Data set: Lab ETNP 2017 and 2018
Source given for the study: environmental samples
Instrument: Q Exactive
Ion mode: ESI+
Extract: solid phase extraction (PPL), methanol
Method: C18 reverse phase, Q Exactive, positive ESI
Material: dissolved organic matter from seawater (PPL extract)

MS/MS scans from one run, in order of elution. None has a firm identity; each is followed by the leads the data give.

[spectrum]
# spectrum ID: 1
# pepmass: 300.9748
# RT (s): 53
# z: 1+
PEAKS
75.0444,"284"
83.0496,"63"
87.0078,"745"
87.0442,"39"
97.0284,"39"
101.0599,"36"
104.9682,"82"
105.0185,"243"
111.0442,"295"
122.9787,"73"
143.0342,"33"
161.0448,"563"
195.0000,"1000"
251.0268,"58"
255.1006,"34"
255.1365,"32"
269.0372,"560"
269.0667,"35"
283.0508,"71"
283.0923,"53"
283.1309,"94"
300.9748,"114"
Low-mass fragments fit 87.0078 C3H3O3+, 83.0496 C5H7O+, 75.0444 C3H7O2+. Formula: undetermined. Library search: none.

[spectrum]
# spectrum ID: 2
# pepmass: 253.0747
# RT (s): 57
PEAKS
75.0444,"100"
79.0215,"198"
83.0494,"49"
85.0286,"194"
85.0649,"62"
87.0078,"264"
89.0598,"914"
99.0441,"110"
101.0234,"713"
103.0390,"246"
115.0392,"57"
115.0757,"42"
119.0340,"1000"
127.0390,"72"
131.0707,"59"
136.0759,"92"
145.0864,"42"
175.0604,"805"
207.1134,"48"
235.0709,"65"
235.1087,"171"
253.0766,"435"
Low-mass fragments fit 136.0759 C8H10NO+, 131.0707 C6H11O3+, 119.0340 C4H7O4+, 115.0392 C5H7O3+, 103.0390 C4H7O3+, 101.0234 C4H5O3+, 99.0441 C5H7O2+, 89.0598 C4H9O2+, 87.0078 C3H3O3+, 85.0649 C5H9O+, 85.0286 C4H5O2+, 75.0444 C3H7O2+. Tentative formulas, best first: C9H17O6S+ (87% of fragment height). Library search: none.

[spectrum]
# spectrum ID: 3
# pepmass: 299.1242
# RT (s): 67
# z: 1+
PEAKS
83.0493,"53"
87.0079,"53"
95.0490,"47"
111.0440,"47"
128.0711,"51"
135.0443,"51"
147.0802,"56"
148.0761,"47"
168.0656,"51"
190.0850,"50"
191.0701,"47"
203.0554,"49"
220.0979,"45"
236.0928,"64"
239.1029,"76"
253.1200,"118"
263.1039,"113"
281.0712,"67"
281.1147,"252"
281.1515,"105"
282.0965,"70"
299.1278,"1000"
Precursor loses H2O to 281.1147, 2 H2O to 263.1039, CH2O2 to 253.1200, C2H4O2 to 239.1029. Low-mass fragments fit 168.0656 C8H10NO3+, 147.0802 C10H11O+, 128.0711 C6H10NO2+, 111.0440 C6H7O2+, 95.0490 C6H7O+, 87.0079 C3H3O3+, 83.0493 C5H7O+. Formula: undetermined. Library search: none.

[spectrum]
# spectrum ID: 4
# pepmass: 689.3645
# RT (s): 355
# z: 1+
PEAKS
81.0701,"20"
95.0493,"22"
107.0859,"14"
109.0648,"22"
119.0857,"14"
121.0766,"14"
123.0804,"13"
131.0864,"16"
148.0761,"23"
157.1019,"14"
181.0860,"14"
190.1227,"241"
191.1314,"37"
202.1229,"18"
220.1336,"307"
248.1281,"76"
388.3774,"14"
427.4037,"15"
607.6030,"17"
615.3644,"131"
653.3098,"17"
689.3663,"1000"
Precursor loses C2H2O3 to 615.3644. Low-mass fragments fit 109.0648 C7H9O+, 95.0493 C6H7O+, 81.0701 C6H9+. Formula: undetermined. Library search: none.

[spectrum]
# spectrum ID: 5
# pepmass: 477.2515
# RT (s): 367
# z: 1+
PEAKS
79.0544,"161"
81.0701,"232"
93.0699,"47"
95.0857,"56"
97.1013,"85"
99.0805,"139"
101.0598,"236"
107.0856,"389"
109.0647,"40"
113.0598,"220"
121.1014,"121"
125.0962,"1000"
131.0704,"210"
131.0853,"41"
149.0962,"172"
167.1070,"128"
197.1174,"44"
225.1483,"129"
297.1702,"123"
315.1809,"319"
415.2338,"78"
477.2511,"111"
Low-mass fragments fit 167.1070 C10H15O2+, 149.0962 C10H13O+, 131.0704 C6H11O3+, 125.0962 C8H13O+, 121.1014 C9H13+, 113.0598 C6H9O2+, 107.0856 C8H11+, 101.0598 C5H9O2+, 99.0805 C6H11O+, 97.1013 C7H13+, 95.0857 C7H11+, 81.0701 C6H9+, 79.0544 C6H7+. Tentative formulas, best first: C23H41O8S+ (100% of fragment height). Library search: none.

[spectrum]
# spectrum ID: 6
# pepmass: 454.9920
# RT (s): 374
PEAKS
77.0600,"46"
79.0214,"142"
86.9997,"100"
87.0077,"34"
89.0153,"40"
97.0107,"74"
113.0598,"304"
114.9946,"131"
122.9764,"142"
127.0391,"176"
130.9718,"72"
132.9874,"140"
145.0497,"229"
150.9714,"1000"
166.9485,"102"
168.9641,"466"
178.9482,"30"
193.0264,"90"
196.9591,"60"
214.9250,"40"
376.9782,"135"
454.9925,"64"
Low-mass fragments fit 145.0497 C6H9O4+, 127.0391 C6H7O3+, 113.0598 C6H9O2+. Tentative formulas, best first: C11H17KN2O11PS+ (100% of fragment height). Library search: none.

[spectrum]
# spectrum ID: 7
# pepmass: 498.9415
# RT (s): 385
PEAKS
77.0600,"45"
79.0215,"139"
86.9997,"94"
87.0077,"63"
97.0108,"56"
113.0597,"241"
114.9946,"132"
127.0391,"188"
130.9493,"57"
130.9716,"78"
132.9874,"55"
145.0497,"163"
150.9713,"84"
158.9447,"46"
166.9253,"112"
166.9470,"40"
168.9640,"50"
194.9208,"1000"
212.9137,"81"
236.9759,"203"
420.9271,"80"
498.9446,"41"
Low-mass fragments fit 145.0497 C6H9O4+, 127.0391 C6H7O3+, 113.0597 C6H9O2+, 87.0077 C3H3O3+. Formula: undetermined. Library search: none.

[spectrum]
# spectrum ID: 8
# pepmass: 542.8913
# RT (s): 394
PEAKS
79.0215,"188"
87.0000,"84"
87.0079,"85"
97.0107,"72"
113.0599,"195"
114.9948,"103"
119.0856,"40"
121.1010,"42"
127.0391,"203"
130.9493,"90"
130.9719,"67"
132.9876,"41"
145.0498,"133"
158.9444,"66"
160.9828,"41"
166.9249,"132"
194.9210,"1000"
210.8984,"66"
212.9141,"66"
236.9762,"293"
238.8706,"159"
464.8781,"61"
Low-mass fragments fit 145.0498 C6H9O4+, 127.0391 C6H7O3+, 113.0599 C6H9O2+, 87.0079 C3H3O3+. Formula: undetermined. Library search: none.

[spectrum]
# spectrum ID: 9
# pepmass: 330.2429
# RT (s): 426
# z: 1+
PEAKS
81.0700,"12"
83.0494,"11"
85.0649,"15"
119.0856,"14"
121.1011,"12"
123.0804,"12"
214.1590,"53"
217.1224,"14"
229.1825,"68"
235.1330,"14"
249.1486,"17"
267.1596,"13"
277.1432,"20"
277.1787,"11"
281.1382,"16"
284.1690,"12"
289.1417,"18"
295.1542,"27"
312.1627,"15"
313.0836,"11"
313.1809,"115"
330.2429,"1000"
Ion formula probably C21H32NO2+.

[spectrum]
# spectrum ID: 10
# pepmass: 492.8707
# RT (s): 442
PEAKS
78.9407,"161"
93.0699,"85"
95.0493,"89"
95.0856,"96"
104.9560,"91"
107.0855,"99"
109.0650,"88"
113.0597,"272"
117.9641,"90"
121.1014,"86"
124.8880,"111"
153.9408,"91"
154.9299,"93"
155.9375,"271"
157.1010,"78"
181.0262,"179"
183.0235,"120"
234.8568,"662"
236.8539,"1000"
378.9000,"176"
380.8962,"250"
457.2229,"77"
Low-mass fragments fit 157.1010 C12H13+, 121.1014 C9H13+, 113.0597 C6H9O2+, 109.0650 C7H9O+, 107.0855 C8H11+, 95.0856 C7H11+, 95.0493 C6H7O+, 93.0699 C7H9+. Formula: undetermined. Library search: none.

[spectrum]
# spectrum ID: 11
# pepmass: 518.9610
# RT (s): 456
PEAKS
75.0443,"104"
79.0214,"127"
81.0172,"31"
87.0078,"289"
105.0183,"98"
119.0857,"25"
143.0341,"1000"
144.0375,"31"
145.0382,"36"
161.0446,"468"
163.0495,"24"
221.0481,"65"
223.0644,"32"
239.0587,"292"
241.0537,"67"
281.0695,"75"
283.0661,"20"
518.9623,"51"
Low-mass fragments fit 161.0446 C6H9O5+, 143.0341 C6H7O4+, 105.0183 C3H5O4+, 87.0078 C3H3O3+, 75.0443 C3H7O2+. Formula: undetermined. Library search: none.

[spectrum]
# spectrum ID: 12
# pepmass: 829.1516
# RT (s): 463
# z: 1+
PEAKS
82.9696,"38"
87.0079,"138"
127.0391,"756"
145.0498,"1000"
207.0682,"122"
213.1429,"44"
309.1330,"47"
Low-mass fragments fit 145.0498 C6H9O4+, 127.0391 C6H7O3+, 87.0079 C3H3O3+. Formula: undetermined. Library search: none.

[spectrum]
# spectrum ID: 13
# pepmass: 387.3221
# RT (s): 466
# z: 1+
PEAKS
95.0854,"23"
130.0864,"1000" "C6H12NO2+"
184.2061,"195" "C12H26N+"
258.2430,"205" "C15H32NO2+"
296.2592,"42" "C18H34NO2+"
313.2848,"26"
369.2079,"24"
387.3216,"396" "C21H43N2O4+ precursor"
Ion formula probably C21H43N2O4+.

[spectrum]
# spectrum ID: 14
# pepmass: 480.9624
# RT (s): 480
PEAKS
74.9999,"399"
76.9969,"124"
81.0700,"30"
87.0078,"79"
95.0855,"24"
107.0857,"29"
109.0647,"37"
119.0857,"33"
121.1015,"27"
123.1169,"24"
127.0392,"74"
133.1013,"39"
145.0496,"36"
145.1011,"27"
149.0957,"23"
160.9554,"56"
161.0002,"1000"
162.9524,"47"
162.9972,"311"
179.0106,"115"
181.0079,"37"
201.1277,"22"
Low-mass fragments fit 127.0392 C6H7O3+, 87.0078 C3H3O3+. Formula: undetermined. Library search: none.

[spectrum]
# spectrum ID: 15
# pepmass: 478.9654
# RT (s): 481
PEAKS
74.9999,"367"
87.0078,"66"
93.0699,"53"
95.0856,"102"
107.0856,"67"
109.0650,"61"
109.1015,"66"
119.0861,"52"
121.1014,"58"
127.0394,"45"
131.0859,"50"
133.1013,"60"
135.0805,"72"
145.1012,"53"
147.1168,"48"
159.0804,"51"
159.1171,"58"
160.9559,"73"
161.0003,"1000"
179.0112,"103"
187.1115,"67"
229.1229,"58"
Low-mass fragments fit 159.1171 C12H15+, 135.0805 C9H11O+, 133.1013 C10H13+, 121.1014 C9H13+, 119.0861 C9H11+, 109.1015 C8H13+, 109.0650 C7H9O+, 107.0856 C8H11+, 95.0856 C7H11+, 93.0699 C7H9+, 87.0078 C3H3O3+. Formula: undetermined. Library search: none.

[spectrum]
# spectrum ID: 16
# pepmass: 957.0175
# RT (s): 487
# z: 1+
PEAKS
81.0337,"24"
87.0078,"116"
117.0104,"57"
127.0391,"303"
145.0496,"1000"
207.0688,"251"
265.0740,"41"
Low-mass fragments fit 145.0496 C6H9O4+, 127.0391 C6H7O3+, 87.0078 C3H3O3+. Formula: undetermined. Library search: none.

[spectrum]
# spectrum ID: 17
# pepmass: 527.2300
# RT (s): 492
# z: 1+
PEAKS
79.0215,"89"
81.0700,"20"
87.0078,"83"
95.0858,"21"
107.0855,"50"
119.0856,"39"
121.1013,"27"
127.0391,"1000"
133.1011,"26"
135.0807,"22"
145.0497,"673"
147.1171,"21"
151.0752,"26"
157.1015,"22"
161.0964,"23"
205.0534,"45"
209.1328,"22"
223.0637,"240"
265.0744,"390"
Low-mass fragments fit 145.0497 C6H9O4+, 127.0391 C6H7O3+, 87.0078 C3H3O3+. Tentative formulas, best first: C26H39O9S+ (100% of fragment height). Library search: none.

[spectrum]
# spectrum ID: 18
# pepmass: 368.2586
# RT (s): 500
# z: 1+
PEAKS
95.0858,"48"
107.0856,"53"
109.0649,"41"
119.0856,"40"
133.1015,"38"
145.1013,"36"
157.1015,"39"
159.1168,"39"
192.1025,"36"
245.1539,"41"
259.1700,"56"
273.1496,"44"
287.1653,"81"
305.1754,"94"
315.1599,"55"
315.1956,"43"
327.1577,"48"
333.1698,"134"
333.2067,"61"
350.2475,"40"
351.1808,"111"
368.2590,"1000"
Precursor loses H2O to 350.2475. Low-mass fragments fit 159.1168 C12H15+, 157.1015 C12H13+, 133.1015 C10H13+, 119.0856 C9H11+, 109.0649 C7H9O+, 107.0856 C8H11+, 95.0858 C7H11+. Formula: undetermined. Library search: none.

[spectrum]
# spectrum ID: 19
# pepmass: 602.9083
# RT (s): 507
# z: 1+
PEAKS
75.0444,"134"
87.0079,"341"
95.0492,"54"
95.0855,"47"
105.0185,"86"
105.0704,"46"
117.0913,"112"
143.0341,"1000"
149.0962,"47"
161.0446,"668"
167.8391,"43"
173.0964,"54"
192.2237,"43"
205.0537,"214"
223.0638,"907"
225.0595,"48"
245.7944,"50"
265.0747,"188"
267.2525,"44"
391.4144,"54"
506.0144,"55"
Low-mass fragments fit 161.0446 C6H9O5+, 143.0341 C6H7O4+, 117.0913 C6H13O2+, 105.0185 C3H5O4+, 95.0492 C6H7O+, 87.0079 C3H3O3+, 75.0444 C3H7O2+. Formula: undetermined. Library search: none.

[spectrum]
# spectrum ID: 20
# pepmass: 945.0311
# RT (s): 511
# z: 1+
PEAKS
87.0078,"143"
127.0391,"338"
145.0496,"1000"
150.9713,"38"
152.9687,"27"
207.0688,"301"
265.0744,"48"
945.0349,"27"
Low-mass fragments fit 145.0496 C6H9O4+, 127.0391 C6H7O3+, 87.0078 C3H3O3+. Formula: undetermined. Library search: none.

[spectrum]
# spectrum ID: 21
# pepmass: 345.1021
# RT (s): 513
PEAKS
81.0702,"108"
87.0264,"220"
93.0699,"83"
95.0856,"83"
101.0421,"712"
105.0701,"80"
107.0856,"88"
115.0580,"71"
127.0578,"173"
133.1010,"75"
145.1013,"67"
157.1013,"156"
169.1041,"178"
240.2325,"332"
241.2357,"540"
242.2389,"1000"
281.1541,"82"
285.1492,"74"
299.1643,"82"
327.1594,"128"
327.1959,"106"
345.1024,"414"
Low-mass fragments fit 157.1013 C12H13+, 133.1010 C10H13+, 107.0856 C8H11+, 105.0701 C8H9+, 95.0856 C7H11+, 93.0699 C7H9+, 81.0702 C6H9+. Formula: undetermined. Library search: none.

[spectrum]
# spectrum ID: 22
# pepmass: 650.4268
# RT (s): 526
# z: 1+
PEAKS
83.9176,"40"
93.0699,"62" "C7H9+"
95.0861,"74" "C7H11+"
107.0858,"53" "C8H11+"
108.1166,"50"
109.1016,"63" "C8H13+"
119.0851,"56" "C9H11+"
121.1017,"82" "C9H13+"
137.0966,"51" "C9H13O+"
147.1169,"55" "C11H15+"
161.0966,"51" "C11H13O+"
211.2057,"46" "C14H27O+"
217.1250,"55"
274.2750,"134" "C16H36NO2+"
415.1204,"56"
632.4194,"113"
650.4283,"1000" "C36H60NO9+ precursor"
Ion formula probably C36H60NO9+.
Candidates, with the chance of each: CC(C)C(C)C1(C)CCC2(C)C3CCC4C5(COCC4(C)C(OC4OC(CO)C(O)C(O)C4O)C(N)C5)C3=CCC2(C)C1C(=O)O as [M+H]+ 5% | CC(=O)OC(C1CC(C)C2C(O1)C(O)C1(C)C3CCC4C(C)(C)C(OC(C=O)OCC=O)CCC45CC35CCC21C)C(C)(C)O as [M+NH4]+ 5% | something else 90%
